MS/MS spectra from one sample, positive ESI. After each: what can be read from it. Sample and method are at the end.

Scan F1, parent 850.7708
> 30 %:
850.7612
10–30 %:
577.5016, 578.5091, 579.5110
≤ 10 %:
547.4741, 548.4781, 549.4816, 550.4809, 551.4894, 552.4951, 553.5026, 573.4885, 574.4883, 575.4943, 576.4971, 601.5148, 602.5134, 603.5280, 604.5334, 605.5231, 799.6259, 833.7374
Tentative composition C53H102NO6+. What was isolated is the M+2 isotope of that ion. RT = 606 s

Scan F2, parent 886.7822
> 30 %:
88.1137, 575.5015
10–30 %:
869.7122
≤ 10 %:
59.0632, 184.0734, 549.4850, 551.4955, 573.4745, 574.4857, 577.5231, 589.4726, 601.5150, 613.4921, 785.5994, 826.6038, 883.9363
The ion is C56H104NO6+. RT = 583 s

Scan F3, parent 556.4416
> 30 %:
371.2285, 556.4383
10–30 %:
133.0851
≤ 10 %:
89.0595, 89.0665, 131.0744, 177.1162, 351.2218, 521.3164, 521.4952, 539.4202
[M+NH4]+ of C28H58O9; a weak lead is Octaethylene glycol monododecyl ether, CCCCCCCCCCCCOCCOCCOCCOCCOCCOCCOCCOCCO or something close to it. Class: Organooxygen compounds. Confidence 0.51. RT = 544 s.
Candidates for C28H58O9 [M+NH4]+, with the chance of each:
Octaethylene glycol monododecyl ether, CCCCCCCCCCCCOCCOCCOCCOCCOCCOCCOCCOCCO, p=0.41
not listed, p=0.59
Peak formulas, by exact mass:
m/z 556.4383 C28H62NO9+ (precursor)
m/z 371.2285 C16H35O9+
m/z 133.0851 C6H13O3+
m/z 89.0595 C4H9O2+

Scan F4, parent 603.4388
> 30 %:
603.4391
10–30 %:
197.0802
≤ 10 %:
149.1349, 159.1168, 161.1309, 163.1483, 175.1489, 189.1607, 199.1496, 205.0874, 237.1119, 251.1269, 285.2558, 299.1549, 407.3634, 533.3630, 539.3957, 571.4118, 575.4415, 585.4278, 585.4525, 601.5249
Precursor loses H2O to 585.4278. By mass alone: 163.1483 C12H19+, 159.1168 C12H15+. No formula scored well. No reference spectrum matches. RT = 563 s

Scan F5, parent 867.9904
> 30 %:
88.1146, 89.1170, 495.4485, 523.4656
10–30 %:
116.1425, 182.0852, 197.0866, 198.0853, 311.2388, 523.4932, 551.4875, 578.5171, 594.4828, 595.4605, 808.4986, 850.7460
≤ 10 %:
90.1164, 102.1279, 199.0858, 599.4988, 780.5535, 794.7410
By mass alone: 116.1425 C7H18N+, 102.1279 C6H16N+. No formula scored well. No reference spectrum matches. RT = 601 s

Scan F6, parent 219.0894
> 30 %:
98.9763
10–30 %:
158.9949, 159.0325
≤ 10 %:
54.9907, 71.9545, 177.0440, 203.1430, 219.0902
Likely metal adduct ion. Confidence 0.71. RT = 549 s

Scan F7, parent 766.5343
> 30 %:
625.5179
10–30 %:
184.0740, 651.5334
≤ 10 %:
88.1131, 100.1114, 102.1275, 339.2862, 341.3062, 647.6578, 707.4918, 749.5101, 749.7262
The ion is C43H77NO8P+. RT = 545 s

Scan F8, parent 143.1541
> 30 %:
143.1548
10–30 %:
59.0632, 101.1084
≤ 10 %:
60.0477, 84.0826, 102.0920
Tentative composition C8H19N2+. Another ion of the same compound would help confirm this. RT = 544 s

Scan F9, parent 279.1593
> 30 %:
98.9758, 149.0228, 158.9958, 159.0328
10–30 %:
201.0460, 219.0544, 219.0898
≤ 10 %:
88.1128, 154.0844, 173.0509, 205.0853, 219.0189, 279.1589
Probably not a sample metabolite as such: calcium adduct ion, CaC10H27N2O4+. Confidence 0.73. RT = 547 s

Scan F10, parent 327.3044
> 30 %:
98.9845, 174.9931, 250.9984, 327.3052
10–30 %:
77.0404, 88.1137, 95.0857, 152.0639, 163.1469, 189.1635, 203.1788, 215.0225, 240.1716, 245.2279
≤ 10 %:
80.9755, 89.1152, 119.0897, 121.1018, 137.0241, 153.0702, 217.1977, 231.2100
By mass alone: 121.1018 C9H13+, 95.0857 C7H11+. No formula scored well. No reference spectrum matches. RT = 570 s

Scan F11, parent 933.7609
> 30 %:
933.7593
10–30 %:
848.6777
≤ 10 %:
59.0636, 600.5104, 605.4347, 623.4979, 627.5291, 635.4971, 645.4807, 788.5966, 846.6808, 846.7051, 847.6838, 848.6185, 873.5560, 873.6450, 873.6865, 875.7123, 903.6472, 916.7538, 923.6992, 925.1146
Tentative composition C59H101N2O6+. Another ion of the same compound would help confirm this. Confidence 0.63. RT = 584 s.
Peak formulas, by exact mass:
m/z 933.7593 C59H101N2O6+ (precursor)
m/z 848.6777 C54H90NO6+ loss of C5H11N
m/z 645.4807 C38H65N2O6+

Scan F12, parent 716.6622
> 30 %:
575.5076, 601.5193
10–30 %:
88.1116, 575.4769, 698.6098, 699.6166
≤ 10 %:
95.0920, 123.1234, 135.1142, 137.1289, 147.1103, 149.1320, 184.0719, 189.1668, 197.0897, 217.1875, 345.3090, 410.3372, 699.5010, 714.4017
By mass alone: 149.1320 C11H17+, 88.1116 C5H14N+. No formula scored well. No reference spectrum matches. RT = 555 s

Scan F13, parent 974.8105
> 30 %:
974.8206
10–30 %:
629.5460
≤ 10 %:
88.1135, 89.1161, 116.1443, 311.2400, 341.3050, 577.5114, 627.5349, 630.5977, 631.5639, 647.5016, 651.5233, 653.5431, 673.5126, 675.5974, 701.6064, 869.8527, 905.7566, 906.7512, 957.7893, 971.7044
Tentative composition C63H108NO6+. This scan alone may not settle the call. RT = 625 s

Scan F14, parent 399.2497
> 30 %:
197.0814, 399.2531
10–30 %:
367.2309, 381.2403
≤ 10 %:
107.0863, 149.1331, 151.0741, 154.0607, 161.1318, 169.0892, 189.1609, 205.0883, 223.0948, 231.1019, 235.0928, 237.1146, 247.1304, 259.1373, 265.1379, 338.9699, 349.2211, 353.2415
Precursor loses H2O to 381.2403. By mass alone: 161.1318 C12H17+, 154.0607 C6H8N3O2+, 149.1331 C11H17+, 107.0863 C8H11+. No formula scored well. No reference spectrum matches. RT = 598 s

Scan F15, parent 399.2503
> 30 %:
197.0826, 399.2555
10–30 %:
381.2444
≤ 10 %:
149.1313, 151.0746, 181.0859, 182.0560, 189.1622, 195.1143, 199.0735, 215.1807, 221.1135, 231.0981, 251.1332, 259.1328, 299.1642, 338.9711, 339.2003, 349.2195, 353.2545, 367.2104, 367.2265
The ion is C25H35O4+. This scan alone may not settle the call. RT = 562 s

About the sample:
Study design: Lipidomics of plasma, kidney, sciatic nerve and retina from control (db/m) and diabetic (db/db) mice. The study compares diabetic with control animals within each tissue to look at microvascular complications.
Run type: pooled QC
Study: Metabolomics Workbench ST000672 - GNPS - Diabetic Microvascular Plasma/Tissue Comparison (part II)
